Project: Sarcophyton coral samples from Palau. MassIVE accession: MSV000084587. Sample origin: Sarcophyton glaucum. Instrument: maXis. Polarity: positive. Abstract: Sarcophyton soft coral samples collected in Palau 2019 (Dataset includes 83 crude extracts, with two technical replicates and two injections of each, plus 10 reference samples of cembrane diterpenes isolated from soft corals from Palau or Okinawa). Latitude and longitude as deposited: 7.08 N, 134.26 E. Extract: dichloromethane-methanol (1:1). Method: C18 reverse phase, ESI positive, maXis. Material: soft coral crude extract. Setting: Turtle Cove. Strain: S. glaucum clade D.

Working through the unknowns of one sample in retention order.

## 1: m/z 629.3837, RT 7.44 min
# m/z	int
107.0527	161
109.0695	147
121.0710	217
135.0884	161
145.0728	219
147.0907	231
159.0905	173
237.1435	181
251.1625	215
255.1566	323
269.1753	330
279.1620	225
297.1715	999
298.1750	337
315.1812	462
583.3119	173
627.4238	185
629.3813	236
Unassigned.

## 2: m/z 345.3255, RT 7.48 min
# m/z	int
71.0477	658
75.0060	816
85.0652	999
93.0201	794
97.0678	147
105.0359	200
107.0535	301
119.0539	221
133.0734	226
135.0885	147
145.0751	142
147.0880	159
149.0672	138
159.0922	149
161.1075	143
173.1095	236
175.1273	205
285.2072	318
Low-mass fragments fit 161.1075 C10H13N2+, 85.0652 C5H9O+.

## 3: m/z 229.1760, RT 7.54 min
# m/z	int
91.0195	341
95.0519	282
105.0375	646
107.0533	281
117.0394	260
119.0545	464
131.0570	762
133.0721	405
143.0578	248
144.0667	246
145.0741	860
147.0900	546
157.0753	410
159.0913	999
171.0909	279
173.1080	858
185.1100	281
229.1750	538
No confident match or formula.

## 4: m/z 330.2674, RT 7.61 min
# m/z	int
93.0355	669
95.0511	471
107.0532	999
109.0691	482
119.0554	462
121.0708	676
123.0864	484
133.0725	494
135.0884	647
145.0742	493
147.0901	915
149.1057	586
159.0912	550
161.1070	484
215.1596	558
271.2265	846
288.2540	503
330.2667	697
Not annotated.

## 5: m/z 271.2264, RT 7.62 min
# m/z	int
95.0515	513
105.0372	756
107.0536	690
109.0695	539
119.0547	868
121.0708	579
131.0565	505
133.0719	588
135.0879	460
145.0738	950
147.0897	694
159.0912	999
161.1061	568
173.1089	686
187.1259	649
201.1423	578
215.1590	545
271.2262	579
No confident match or formula.

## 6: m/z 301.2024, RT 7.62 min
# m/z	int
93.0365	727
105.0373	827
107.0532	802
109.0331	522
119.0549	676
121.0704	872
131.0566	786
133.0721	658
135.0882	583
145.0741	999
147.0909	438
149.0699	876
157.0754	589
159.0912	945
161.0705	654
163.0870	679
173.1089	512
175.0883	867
No annotation.

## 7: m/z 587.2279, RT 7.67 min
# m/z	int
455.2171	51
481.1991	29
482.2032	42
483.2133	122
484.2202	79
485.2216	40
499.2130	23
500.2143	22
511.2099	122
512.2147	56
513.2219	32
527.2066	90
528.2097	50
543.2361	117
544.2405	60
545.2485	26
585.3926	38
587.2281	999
Mass differences fit CO2 to 543.2361, C2H4O2 to 527.2066.

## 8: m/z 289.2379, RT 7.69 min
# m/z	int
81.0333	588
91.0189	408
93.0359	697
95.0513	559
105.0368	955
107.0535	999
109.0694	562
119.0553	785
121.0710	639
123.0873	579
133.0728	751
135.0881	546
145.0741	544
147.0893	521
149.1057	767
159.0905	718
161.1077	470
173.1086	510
Low-mass fragments fit 161.1077 C10H13N2+, 81.0333 C5H5O+.

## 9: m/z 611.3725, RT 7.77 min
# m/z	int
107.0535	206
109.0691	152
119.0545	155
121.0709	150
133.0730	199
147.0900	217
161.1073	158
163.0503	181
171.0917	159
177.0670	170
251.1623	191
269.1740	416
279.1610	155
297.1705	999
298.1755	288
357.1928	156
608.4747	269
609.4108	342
Low-mass fragments fit 161.1073 C10H13N2+.

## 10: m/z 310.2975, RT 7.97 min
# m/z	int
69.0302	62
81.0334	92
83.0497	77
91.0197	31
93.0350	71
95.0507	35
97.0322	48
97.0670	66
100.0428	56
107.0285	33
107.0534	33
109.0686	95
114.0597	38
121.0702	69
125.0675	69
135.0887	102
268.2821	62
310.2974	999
Low-mass fragments fit 83.0497 C5H7O+, 81.0334 C5H5O+.

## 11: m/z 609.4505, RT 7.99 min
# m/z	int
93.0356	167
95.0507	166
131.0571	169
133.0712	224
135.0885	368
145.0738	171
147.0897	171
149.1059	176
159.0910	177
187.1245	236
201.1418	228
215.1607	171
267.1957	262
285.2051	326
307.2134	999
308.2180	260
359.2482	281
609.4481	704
Not annotated.

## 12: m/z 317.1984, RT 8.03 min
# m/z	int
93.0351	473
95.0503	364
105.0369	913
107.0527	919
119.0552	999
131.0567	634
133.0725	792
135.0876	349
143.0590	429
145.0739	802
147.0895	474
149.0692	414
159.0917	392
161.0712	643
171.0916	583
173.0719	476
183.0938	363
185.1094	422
No confident match or formula.

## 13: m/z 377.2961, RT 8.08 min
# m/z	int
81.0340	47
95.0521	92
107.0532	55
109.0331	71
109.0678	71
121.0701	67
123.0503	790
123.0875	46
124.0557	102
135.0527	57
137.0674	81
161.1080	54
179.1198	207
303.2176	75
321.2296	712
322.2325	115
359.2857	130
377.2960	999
Mass differences fit H2O to 359.2857. Low-mass fragments fit 81.0340 C5H5O+.

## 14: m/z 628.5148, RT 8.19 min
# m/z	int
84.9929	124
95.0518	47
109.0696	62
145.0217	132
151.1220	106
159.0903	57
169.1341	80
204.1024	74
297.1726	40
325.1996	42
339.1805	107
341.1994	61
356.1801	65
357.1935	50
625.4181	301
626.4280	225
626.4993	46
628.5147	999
Low-mass fragments fit 169.1341 C9H17N2O+.

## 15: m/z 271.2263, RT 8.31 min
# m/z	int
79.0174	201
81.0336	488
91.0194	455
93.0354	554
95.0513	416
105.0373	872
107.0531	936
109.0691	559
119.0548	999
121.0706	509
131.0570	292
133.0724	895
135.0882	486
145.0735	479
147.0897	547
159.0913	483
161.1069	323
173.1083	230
No annotation.
